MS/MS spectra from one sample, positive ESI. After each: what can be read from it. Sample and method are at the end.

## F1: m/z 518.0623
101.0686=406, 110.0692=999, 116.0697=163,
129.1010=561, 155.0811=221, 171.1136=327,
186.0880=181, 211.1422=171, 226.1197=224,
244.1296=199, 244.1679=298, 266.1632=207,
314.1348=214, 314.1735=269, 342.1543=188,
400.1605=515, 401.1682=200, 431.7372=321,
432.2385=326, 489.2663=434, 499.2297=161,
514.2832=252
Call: Small ions: 116.0697 C5H10NO2+, 101.0686 C4H9N2O+. Eluted at 242 s.

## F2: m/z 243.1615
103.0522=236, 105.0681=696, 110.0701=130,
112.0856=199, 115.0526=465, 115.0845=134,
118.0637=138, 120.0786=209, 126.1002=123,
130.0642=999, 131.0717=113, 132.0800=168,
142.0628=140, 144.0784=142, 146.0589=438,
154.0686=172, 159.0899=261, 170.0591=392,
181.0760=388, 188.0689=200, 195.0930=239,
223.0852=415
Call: Small ions: 132.0800 C9H10N+. Eluted at 255 s.

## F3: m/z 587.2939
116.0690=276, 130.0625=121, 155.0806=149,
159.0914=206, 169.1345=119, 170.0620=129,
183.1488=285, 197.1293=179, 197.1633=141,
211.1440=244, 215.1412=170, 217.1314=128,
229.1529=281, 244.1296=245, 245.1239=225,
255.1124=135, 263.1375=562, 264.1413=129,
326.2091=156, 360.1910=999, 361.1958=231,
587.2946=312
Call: Small ions: 116.0690 C5H10NO2+. Eluted at 368 s.

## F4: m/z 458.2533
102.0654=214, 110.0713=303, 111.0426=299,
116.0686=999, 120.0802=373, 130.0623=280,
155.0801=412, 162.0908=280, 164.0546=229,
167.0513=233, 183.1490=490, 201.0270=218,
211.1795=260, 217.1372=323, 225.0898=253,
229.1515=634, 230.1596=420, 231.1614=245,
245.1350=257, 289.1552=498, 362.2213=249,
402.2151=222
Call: Small ions: 120.0802 C8H10N+, 116.0686 C5H10NO2+. Possible markers: 120.0802 (phenylalanine immonium). Eluted at 381 s.

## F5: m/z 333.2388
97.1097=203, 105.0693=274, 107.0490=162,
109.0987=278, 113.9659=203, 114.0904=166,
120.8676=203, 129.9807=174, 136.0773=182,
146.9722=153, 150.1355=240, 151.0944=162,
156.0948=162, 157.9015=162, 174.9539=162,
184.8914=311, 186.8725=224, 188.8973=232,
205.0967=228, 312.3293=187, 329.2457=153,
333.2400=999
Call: Composition C19H34NaO3+; not identified further. Another ion of the same compound would help confirm this. Some main peaks are unassigned, so the spectrum may be mixed. Eluted at 688 s.

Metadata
Organism: Photorhabdus
Acquired on: impact
Preparation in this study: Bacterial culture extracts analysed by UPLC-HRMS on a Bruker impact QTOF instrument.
Dataset: Xenorhabdus Photorhabdus GoetheUni
Keywords: Xenorhabdus, Photorhabus
